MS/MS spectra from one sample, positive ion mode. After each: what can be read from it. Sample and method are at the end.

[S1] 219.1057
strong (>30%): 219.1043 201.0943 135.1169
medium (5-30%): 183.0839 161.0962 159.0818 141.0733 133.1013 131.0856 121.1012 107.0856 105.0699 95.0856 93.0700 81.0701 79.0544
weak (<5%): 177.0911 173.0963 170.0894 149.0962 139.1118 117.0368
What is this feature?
Ion formula probably C10H19O3S+. (p = 0.64). Eluted at 271 s.
Assigned peaks: 219.1043 C10H19O3S+ precursor; 201.0943 C10H17O2S+ loss of H2O; 183.0839 C10H15OS+ loss of 2 H2O; 141.0733 C8H13S+ loss of C2H6O3; 139.1118 C9H15O+ loss of CH4O2S; 135.1169 C10H15+ loss of H4O3S; 131.0856 C10H11+ loss of H8O3S; 117.0368 C5H9OS+; 107.0856 C8H11+; 105.0699 C8H9+; 95.0856 C7H11+; 93.0700 C7H9+; 81.0701 C6H9+; 79.0544 C6H7+

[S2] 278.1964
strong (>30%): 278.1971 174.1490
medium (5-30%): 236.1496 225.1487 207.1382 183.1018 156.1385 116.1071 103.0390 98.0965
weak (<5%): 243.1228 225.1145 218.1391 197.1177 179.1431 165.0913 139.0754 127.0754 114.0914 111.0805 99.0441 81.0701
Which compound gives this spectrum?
Likely formula C13H27NO5 ([M+H]+, ion C13H28NO5+). (p = 0.86). Eluted at 217 s.
Assigned peaks: 278.1971 C13H28NO5+ precursor; 236.1496 C10H22NO5+ loss of C3H6; 225.1487 C13H21O3+ loss of 2 H2O + NH3; 207.1382 C13H19O2+ loss of H9NO3; 183.1018 C10H15O3+ loss of C3H13NO2; 174.1490 C9H20NO2+; 156.1385 C9H18NO+; 116.1071 C6H14NO+; 111.0805 C7H11O+; 103.0390 C4H7O3+; 98.0965 C6H12N+

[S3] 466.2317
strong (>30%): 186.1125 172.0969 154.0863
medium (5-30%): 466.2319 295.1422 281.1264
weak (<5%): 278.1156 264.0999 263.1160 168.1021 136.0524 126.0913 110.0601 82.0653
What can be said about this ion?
Small ions: 172.0969 C8H14NO3+, 154.0863 C8H12NO2+. Tentative formulas, best first: C24H33N3NaO5+, score 0.19. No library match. Eluted at 229 s.

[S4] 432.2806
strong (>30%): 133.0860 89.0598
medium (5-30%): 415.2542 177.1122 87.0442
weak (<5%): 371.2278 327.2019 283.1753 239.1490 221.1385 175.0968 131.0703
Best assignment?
Likely Nonaethylene glycol, OCCOCCOCCOCCOCCOCCOCCOCCOCCO (C18H38O10, [M+NH4]+). (p = 0.88). Eluted at 231 s.
Candidates for C18H38O10 [M+NH4]+, with the chance of each: Nonaethylene glycol, OCCOCCOCCOCCOCCOCCOCCOCCOCCO (0.88); something else (0.12)
Assigned peaks: 415.2542 C18H39O10+ loss of NH3; 177.1122 C8H17O4+; 89.0598 C4H9O2+; 87.0442 C4H7O2+

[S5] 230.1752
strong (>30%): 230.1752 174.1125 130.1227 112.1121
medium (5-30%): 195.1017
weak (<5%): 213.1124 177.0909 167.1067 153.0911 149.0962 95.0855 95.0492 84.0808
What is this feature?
Likely Icaridin, CCC(C)OC(=O)N1CCCCC1CCO (C12H23NO3, [M+H]+). (p = 0.81). Eluted at 272 s.
Candidates for C12H23NO3 [M+H]+, with the chance of each: Icaridin, CCC(C)OC(=O)N1CCCCC1CCO (0.81); something else (0.19)
Assigned peaks: 230.1752 C12H24NO3+ precursor; 174.1125 C8H16NO3+ loss of C4H8; 130.1227 C7H16NO+; 112.1121 C7H14N+

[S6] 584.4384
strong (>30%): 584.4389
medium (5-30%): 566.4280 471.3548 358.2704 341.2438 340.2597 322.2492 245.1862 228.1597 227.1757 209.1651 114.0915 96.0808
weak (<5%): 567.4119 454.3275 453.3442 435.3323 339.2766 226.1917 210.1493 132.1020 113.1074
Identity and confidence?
Likely NCCCCCC(=O)NCCCCCC(=O)NCCCCCC(=O)NCCCCCC(=O)NCCCCCC(=O)O (C30H57N5O6, [M+H]+). (p = 0.80). Eluted at 260 s.
Candidates for C30H57N5O6 [M+H]+, with the chance of each: NCCCCCC(=O)NCCCCCC(=O)NCCCCCC(=O)NCCCCCC(=O)NCCCCCC(=O)O (0.80); something else (0.20)
Assigned peaks: 584.4389 C30H58N5O6+ precursor; 567.4119 C30H55N4O6+ loss of NH3; 566.4280 C30H56N5O5+ loss of H2O; 471.3548 C24H47N4O5+; 454.3275 C24H44N3O5+; 453.3442 C24H45N4O4+; 435.3323 C24H43N4O3+; 358.2704 C18H36N3O4+; 341.2438 C18H33N2O4+; 340.2597 C18H34N3O3+; 339.2766 C18H35N4O2+; 322.2492 C18H32N3O2+; 245.1862 C12H25N2O3+; 228.1597 C12H22NO3+; 227.1757 C12H23N2O2+; 226.1917 C12H24N3O+; 209.1651 C12H21N2O+; 132.1020 C6H14NO2+; 114.0915 C6H12NO+; 113.1074 C6H13N2+; 96.0808 C6H10N+

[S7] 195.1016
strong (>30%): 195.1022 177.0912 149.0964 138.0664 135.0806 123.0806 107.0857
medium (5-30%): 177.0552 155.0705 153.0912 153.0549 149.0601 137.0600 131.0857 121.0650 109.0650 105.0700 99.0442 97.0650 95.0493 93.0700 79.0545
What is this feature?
Likely formula C11H14O3 ([M+H]+, ion C11H15O3+). (p = 0.72). Eluted at 203 s.
Assigned peaks: 195.1022 C11H15O3+ precursor; 177.0912 C11H13O2+ loss of H2O; 155.0705 C8H11O3+ loss of C3H4; 153.0912 C9H13O2+ loss of C2H2O; 153.0549 C8H9O3+ loss of C3H6; 149.0601 C9H9O2+ loss of C2H6O; 137.0600 C8H9O2+ loss of C3H6O; 131.0857 C10H11+ loss of CH2O2 + H2O; 121.0650 C8H9O+ loss of C3H6O2; 109.0650 C7H9O+ loss of C4H6O2; 107.0857 C8H11+ loss of C3H4O3; 105.0700 C8H9+ loss of C3H6O3; 99.0442 C5H7O2+ loss of C6H8O; 97.0650 C6H9O+ loss of C5H6O2; 95.0493 C6H7O+; 93.0700 C7H9+; 79.0545 C6H7+

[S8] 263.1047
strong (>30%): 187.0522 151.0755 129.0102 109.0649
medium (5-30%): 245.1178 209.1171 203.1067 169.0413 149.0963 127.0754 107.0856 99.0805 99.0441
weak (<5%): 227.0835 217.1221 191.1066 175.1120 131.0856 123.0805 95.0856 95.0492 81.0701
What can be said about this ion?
Ion formula probably C13H20KO3+. This ion alone may not settle the call. (p = 0.77). Eluted at 265 s.
Assigned peaks: 209.1171 C12H17O3+ loss of CH3K; 191.1066 C12H15O2+ loss of CH5KO; 187.0522 C10H12KO+ loss of C3H8O2; 169.0413 C10H10K+ loss of C3H10O3; 151.0755 C9H11O2+; 131.0856 C10H11+; 129.0102 C7H6K+; 127.0754 C7H11O2+; 109.0649 C7H9O+; 107.0856 C8H11+; 99.0805 C6H11O+; 99.0441 C5H7O2+; 95.0856 C7H11+

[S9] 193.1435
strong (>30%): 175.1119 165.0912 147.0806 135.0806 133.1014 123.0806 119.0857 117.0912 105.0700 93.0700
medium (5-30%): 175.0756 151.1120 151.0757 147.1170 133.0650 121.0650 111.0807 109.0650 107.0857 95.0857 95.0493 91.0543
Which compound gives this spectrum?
Likely formula C9H20O4 ([M+H]+, ion C9H21O4+). Eluted at 217 s.

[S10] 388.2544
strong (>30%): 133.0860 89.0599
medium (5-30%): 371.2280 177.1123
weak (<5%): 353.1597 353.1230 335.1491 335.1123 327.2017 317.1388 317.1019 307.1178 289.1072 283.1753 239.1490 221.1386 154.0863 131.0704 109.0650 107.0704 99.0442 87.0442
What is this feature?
Likely Octaethylene glycol, OCCOCCOCCOCCOCCOCCOCCOCCO (C16H34O9, [M+NH4]+). (p = 0.89). Eluted at 222 s.
Candidates for C16H34O9 [M+NH4]+, with the chance of each: Octaethylene glycol, OCCOCCOCCOCCOCCOCCOCCOCCO (0.89); something else (0.11)
Assigned peaks: 371.2280 C16H35O9+ loss of NH3; 177.1123 C8H17O4+; 89.0599 C4H9O2+; 87.0442 C4H7O2+

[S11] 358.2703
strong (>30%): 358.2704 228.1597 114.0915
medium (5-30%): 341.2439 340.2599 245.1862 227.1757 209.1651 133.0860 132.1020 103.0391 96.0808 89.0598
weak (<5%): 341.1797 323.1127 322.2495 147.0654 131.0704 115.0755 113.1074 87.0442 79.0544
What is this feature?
Tentatively 6-[6-(6-aminohexanoylamino)hexanoylamino]hexanoic acid, NCCCCCC(=O)NCCCCCC(=O)NCCCCCC(=O)O (C18H35N3O4, [M+H]+). (p = 0.66). Eluted at 200 s.
Candidates for C18H35N3O4 [M+H]+, with the chance of each: 6-[6-(6-aminohexanoylamino)hexanoylamino]hexanoic acid, NCCCCCC(=O)NCCCCCC(=O)NCCCCCC(=O)O (0.66); something else (0.34)
Assigned peaks: 358.2704 C18H36N3O4+ precursor; 341.2439 C18H33N2O4+ loss of NH3; 340.2599 C18H34N3O3+ loss of H2O; 322.2495 C18H32N3O2+ loss of 2 H2O; 245.1862 C12H25N2O3+; 228.1597 C12H22NO3+; 227.1757 C12H23N2O2+; 209.1651 C12H21N2O+; 132.1020 C6H14NO2+; 114.0915 C6H12NO+; 113.1074 C6H13N2+; 103.0391 C4H7O3+; 96.0808 C6H10N+; 87.0442 C4H7O2+

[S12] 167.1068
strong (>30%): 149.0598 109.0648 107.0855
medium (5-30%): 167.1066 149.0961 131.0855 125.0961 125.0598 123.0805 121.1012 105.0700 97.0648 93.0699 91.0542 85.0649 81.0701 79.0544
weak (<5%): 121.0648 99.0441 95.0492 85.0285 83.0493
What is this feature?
Likely formula C10H14O2 ([M+H]+, ion C10H15O2+). (p = 0.83). Eluted at 235 s.
Assigned peaks: 167.1066 C10H15O2+ precursor; 131.0855 C10H11+ loss of 2 H2O; 125.0961 C8H13O+ loss of C2H2O; 125.0598 C7H9O2+ loss of C3H6; 121.0648 C8H9O+ loss of C2H6O; 109.0648 C7H9O+ loss of C3H6O; 107.0855 C8H11+ loss of C2H4O2; 105.0700 C8H9+ loss of C2H6O2; 97.0648 C6H9O+ loss of C4H6O; 93.0699 C7H9+ loss of C3H6O2; 91.0542 C7H7+ loss of C3H8O2; 85.0649 C5H9O+ loss of C5H6O; 85.0285 C4H5O2+ loss of C6H10; 81.0701 C6H9+ loss of C4H6O2; 79.0544 C6H7+ loss of C4H8O2

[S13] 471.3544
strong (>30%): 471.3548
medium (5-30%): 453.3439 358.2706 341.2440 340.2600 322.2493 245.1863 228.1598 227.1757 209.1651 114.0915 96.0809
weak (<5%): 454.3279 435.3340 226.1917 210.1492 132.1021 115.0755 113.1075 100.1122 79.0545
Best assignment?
Tentatively NCCCCCC(=O)NCCCCCC(=O)NCCCCCC(=O)NCCCCCC(=O)O (C24H46N4O5, [M+H]+). (p = 0.60). Eluted at 232 s.
Candidates for C24H46N4O5 [M+H]+, with the chance of each: NCCCCCC(=O)NCCCCCC(=O)NCCCCCC(=O)NCCCCCC(=O)O (0.60); something else (0.40)
Assigned peaks: 471.3548 C24H47N4O5+ precursor; 454.3279 C24H44N3O5+ loss of NH3; 453.3439 C24H45N4O4+ loss of H2O; 435.3340 C24H43N4O3+ loss of 2 H2O; 358.2706 C18H36N3O4+; 341.2440 C18H33N2O4+; 340.2600 C18H34N3O3+; 322.2493 C18H32N3O2+; 245.1863 C12H25N2O3+; 228.1598 C12H22NO3+; 227.1757 C12H23N2O2+; 226.1917 C12H24N3O+; 210.1492 C12H20NO2+; 209.1651 C12H21N2O+; 132.1021 C6H14NO2+; 114.0915 C6H12NO+; 113.1075 C6H13N2+; 100.1122 C6H14N+; 96.0809 C6H10N+

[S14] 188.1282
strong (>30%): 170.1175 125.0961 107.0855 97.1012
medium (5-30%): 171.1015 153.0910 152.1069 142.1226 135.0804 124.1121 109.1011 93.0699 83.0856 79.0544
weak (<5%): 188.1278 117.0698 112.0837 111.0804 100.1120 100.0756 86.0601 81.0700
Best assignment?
Tentatively 9-amino-9-oxononanoic acid, NC(=O)CCCCCCCC(=O)O (C9H17NO3, [M+H]+). (p = 0.53). Eluted at 242 s.
Candidates for C9H17NO3 [M+H]+, with the chance of each: 9-amino-9-oxononanoic acid, NC(=O)CCCCCCCC(=O)O (0.53); 8-amino-7-oxononanoic acid, CC(N)C(=O)CCCCCC(=O)O (0.07); 8-amino-2-methyl-8-oxooctanoic acid, CC(CCCCCC(N)=O)C(=O)O (0.05); something else (0.35)
Assigned peaks: 188.1278 C9H18NO3+ precursor; 171.1015 C9H15O3+ loss of NH3; 170.1175 C9H16NO2+ loss of H2O; 153.0910 C9H13O2+ loss of H2O + NH3; 152.1069 C9H14NO+ loss of 2 H2O; 142.1226 C8H16NO+ loss of CH2O2; 125.0961 C8H13O+ loss of CH5NO2; 124.1121 C8H14N+ loss of CH2O2 + H2O; 111.0804 C7H11O+ loss of C2H7NO2; 109.1011 C8H13+ loss of CH5NO3; 107.0855 C8H11+ loss of CH7NO3; 97.1012 C7H13+ loss of C2H5NO3; 93.0699 C7H9+ loss of C2H9NO3; 83.0856 C6H11+; 79.0544 C6H7+

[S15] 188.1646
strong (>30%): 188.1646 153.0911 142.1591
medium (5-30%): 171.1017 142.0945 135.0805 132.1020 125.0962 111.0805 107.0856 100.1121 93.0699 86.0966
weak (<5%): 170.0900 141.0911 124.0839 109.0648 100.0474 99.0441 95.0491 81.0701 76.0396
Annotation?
Likely formula C10H21NO2 ([M+H]+, ion C10H22NO2+). (p = 0.99). Eluted at 214 s.
Candidates for C10H21NO2 [M+H]+, with the chance of each: 2-(dibutylamino)acetic acid, CCCCN(CCCC)CC(=O)O (0.26); something else (0.74)
Assigned peaks: 188.1646 C10H22NO2+ precursor; 142.1591 C9H20N+ loss of CH2O2; 132.1020 C6H14NO2+ loss of C4H8; 125.0962 C8H13O+ loss of C2H9NO; 111.0805 C7H11O+ loss of C3H11NO; 107.0856 C8H11+ loss of C2H11NO2; 100.1121 C6H14N+ loss of C4H8O2; 99.0441 C5H7O2+ loss of C5H15N; 93.0699 C7H9+ loss of C3H13NO2; 86.0966 C5H12N+

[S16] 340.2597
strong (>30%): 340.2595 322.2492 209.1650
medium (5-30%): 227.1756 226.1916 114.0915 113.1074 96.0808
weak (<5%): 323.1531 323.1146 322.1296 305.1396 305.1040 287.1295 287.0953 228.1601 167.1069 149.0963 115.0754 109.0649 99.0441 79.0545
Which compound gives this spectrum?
Tentatively O=C1CCCCCNC(=O)CCCCCNC(=O)CCCCCN1 (C18H33N3O3, [M+H]+). (p = 0.69). Eluted at 226 s.
Candidates, with the chance of each: O=C1CCCCCNC(=O)CCCCCNC(=O)CCCCCN1 as [M+H]+ (0.69); 6-[6-(6-aminohexanoylamino)hexanoylamino]hexanoic acid, NCCCCCC(=O)NCCCCCC(=O)NCCCCCC(=O)O as [M+H-H2O]+ (0.03); something else (0.28)
Assigned peaks: 340.2595 C18H34N3O3+ precursor; 322.2492 C18H32N3O2+ loss of H2O; 227.1756 C12H23N2O2+; 226.1916 C12H24N3O+; 209.1650 C12H21N2O+; 114.0915 C6H12NO+; 113.1074 C6H13N2+; 96.0808 C6H10N+

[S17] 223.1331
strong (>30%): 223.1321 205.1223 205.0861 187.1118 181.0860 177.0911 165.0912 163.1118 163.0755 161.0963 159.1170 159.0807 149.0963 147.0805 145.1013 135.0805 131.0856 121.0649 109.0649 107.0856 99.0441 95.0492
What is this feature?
The ion is C13H19O3+. (p = 1.00). Eluted at 241 s.
Assigned peaks: 223.1321 C13H19O3+ precursor; 205.1223 C13H17O2+ loss of H2O; 187.1118 C13H15O+ loss of 2 H2O; 181.0860 C10H13O3+ loss of C3H6; 177.0911 C11H13O2+ loss of C2H6O; 165.0912 C10H13O2+ loss of C3H6O; 163.1118 C11H15O+ loss of C2H4O2; 163.0755 C10H11O2+ loss of C3H8O; 161.0963 C11H13O+ loss of C2H6O2; 159.1170 C12H15+ loss of CH2O2 + H2O; 159.0807 C11H11O+ loss of C2H8O2; 147.0805 C10H11O+ loss of C3H8O2; 131.0856 C10H11+ loss of C3H8O3; 121.0649 C8H9O+; 109.0649 C7H9O+; 107.0856 C8H11+; 99.0441 C5H7O2+; 95.0492 C6H7O+

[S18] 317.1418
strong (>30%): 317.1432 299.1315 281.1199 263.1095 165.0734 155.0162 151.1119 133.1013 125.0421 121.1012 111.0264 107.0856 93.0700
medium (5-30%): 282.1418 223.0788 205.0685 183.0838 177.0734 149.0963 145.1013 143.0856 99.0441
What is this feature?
Precursor loses H2O to 299.1315, 2 H2O to 281.1199, 3 H2O to 263.1095. Tentative formulas, best first: C15H25O5S+, score 0.63; C17H22N2O2P+, score 0.36. If C15H25O5S+: peaks explained: 299.1315 C15H23O4S+, 281.1199 C15H21O3S+, 263.1095 C15H19O2S+, 223.0788 C12H15O2S+, 205.0685 C12H13OS+, 183.0838 C10H15OS+, 165.0734 C10H13S+, 155.0162 C7H7O2S+, 151.1119 C10H15O+, 143.0856 C11H11+, 125.0421 C7H9S+, 111.0264 C6H7S+, 107.0856 C8H11+, 99.0441 C5H7O2+, 93.0700 C7H9+. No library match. Eluted at 247 s.

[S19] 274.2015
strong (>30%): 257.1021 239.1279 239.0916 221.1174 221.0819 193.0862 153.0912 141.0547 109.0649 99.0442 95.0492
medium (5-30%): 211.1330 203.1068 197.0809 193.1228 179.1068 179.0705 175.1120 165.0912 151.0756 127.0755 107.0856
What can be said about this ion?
The ion is C14H28NO4+. Some main peaks are unassigned, so the spectrum may be mixed. Eluted at 214 s.

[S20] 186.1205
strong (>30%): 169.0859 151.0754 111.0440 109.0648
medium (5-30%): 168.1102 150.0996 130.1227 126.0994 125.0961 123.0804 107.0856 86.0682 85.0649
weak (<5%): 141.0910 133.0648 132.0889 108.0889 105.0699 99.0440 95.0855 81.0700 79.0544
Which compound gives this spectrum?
Ion formula probably C10H17O3+. What was isolated is the M+1 isotope of that ion. (p = 0.83). Eluted at 202 s.

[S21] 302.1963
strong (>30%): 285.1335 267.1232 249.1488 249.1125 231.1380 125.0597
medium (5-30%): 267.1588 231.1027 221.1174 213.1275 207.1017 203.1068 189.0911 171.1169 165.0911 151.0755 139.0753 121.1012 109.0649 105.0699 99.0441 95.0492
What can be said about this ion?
Likely formula C15H24O5 ([M+NH4]+, ion C15H28NO5+). (p = 0.87). Eluted at 234 s.
Assigned peaks: 267.1588 C15H23O4+ loss of H2O + NH3; 249.1488 C15H21O3+ loss of 2 H2O + NH3; 231.1380 C15H19O2+ loss of H9NO3; 221.1174 C13H17O3+ loss of C2H11NO2; 213.1275 C15H17O+ loss of H11NO4; 207.1017 C12H15O3+ loss of C3H13NO2; 203.1068 C13H15O2+ loss of C2H13NO3; 189.0911 C12H13O2+; 171.1169 C13H15+; 165.0911 C10H13O2+; 151.0755 C9H11O2+; 139.0753 C8H11O2+; 125.0597 C7H9O2+; 109.0649 C7H9O+; 105.0699 C8H9+; 99.0441 C5H7O2+; 95.0492 C6H7O+

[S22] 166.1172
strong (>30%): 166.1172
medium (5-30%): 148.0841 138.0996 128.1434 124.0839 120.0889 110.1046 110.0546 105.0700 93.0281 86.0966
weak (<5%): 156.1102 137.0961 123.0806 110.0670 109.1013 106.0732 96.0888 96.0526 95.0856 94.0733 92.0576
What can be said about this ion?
Ion formula probably C8H19ClN+. What was isolated is the M+2 isotope of that ion. Eluted at 197 s.

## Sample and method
Source given for the study: environmental samples
Mass spectrometer: Q Exactive
Study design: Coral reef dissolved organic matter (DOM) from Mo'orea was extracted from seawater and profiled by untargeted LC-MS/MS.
Material: seawater DOM (PPL extract)
Setting: coral reef, Mo'orea
Method: Q Exactive LC-MS/MS, PPL extract
Study: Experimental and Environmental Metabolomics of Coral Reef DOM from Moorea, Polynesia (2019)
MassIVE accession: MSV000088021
